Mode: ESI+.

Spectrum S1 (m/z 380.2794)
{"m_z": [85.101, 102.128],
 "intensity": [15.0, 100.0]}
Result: Ion formula probably C22H38NO4+. Retention time: 9.7 min. Collision energy 30.
Assigned peaks: 85.101: C6H13+ | 102.128: C6H16N+

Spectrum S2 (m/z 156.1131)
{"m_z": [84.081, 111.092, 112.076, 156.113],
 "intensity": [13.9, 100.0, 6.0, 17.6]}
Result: C7H14N3O+; most likely C7H13N3O as [M+H]+. No structure assigned. Likely class: Carboxylic acids and derivatives. Retention time: 9.7 min. Collision energy 30.
Assigned peaks: 84.081: C5H10N+ loss of C2H4N2O | 111.092: C6H11N2+ loss of CH3NO | 112.076: C6H10NO+ loss of CH4N2 | 156.113: precursor

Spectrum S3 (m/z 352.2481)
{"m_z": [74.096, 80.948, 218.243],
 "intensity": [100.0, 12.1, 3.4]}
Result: Ion formula probably C20H34NO4+. A better scan would help confirm this. Retention time: 9.7 min. Collision energy 30.
Assigned peaks: 74.096: C4H12N+

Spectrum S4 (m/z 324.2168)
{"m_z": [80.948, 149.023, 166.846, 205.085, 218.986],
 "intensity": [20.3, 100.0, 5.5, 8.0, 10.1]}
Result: C18H30NO4+; most likely C18H26O4 as [M+NH4]+. No structure assigned. Likely class: Benzene and substituted derivatives. Retention time: 9.7 min. Collision energy 30.
Structure candidates for C18H26O4 [M+NH4]+, most likely first: 1-O-butyl 2-O-hexyl benzene-1,2-dicarboxylate, CCCCCCOC(=O)c1ccccc1C(=O)OCCCC 12% | none of these 88%
Assigned peaks: 149.023: C8H5O3+

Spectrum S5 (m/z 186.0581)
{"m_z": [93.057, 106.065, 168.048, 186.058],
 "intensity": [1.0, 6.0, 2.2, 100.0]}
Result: Ion formula probably C8H12NO2S+. This spectrum alone may not be enough to confirm it. Retention time: 9.7 min. Collision energy 30.
Assigned peaks: 93.057: C6H7N+• | 106.065: C7H8N+ loss of CH4O2S | 168.048: C8H10NOS+ loss of H2O | 186.058: precursor

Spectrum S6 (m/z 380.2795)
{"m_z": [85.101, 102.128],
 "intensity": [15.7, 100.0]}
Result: Ion formula probably C22H38NO4+. Retention time: 9.7 min. Collision energy 30.
Assigned peaks: 85.101: C6H13+ | 102.128: C6H16N+

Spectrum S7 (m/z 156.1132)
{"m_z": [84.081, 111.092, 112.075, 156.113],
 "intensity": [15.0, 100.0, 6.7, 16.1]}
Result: C7H14N3O+; most likely C7H13N3O as [M+H]+. No structure assigned. Likely class: Carboxylic acids and derivatives. Retention time: 9.7 min. Collision energy 30.
Assigned peaks: 84.081: C5H10N+ loss of C2H4N2O | 111.092: C6H11N2+ loss of CH3NO | 112.075: C6H10NO+ loss of CH4N2 | 156.113: precursor

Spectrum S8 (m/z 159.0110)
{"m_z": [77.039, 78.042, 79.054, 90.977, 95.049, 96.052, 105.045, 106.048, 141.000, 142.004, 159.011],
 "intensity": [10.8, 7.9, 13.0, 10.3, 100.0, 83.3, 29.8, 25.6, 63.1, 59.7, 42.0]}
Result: C6H6O3S, seen as [M+H]+; assigned to Benzenesulfonic acid, O=S(=O)(O)c1ccccc1. Retention time: 9.7 min. Collision energy 30.

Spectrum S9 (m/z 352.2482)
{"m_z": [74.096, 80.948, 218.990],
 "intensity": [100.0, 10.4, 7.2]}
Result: Ion formula probably C20H34NO4+. Retention time: 9.7 min. Collision energy 30.
Assigned peaks: 74.096: C4H12N+

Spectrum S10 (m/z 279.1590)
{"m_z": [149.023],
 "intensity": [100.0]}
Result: Tentatively Dibutyl phthalate, CCCCOC(=O)c1ccccc1C(=O)OCCCC or a related isomer (C16H22O4, [M+H]+). Likely class: Benzene and substituted derivatives. Retention time: 9.7 min. Collision energy 30.
Structure candidates for C16H22O4 [M+H]+, most likely first: Dibutyl phthalate, CCCCOC(=O)c1ccccc1C(=O)OCCCC 44% | Diisobutyl phthalate, CC(C)COC(=O)c1ccccc1C(=O)OCC(C)C 6% | Octyl hydrogen phthalate, CCCCCCCCOC(=O)c1ccccc1C(=O)O 5% | none of these 45%
Assigned peaks: 149.023: C8H5O3+

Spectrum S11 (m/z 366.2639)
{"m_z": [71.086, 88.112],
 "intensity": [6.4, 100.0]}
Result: Ion formula probably C21H36NO4+. Retention time: 9.7 min. Collision energy 30.
Assigned peaks: 71.086: C5H11+ | 88.112: C5H14N+

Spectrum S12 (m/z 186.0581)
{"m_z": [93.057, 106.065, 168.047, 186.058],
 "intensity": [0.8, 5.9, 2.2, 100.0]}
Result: Ion formula probably C8H12NO2S+. This spectrum alone may not be enough to confirm it. Retention time: 9.7 min. Collision energy 30.
Assigned peaks: 93.057: C6H7N+• | 106.065: C7H8N+ loss of CH4O2S | 168.047: C8H10NOS+ loss of H2O | 186.058: precursor

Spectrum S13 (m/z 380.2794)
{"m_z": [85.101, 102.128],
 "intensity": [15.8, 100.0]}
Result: Ion formula probably C22H38NO4+. Retention time: 9.8 min. Collision energy 30.
Assigned peaks: 85.101: C6H13+ | 102.128: C6H16N+

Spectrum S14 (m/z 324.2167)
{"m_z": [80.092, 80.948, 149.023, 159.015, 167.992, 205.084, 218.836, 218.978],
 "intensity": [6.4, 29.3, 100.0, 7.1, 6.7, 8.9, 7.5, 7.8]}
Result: Composition C18H30NO4+; not identified further. Likely class: Benzene and substituted derivatives. A better scan would help confirm this. Retention time: 9.8 min. Collision energy 30.
Assigned peaks: 149.023: C8H5O3+

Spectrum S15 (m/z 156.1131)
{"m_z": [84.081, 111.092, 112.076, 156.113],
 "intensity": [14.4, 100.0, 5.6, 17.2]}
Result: C7H14N3O+; most likely C7H13N3O as [M+H]+. No structure assigned. Likely class: Carboxylic acids and derivatives. Retention time: 9.8 min. Collision energy 30.
Assigned peaks: 84.081: C5H10N+ loss of C2H4N2O | 111.092: C6H11N2+ loss of CH3NO | 112.076: C6H10NO+ loss of CH4N2 | 156.113: precursor

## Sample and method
Source: Homo sapiens
Instrument: Thermo Q Exactive HF hybrid Orbitrap
Method: reversed phase C18, positive mode
Treatment: fatty acid supplementation
Genotype: wild type
Time: 12 days
Mass range: lowmz
Material: iPSC-derived cardiomyocytes
Title: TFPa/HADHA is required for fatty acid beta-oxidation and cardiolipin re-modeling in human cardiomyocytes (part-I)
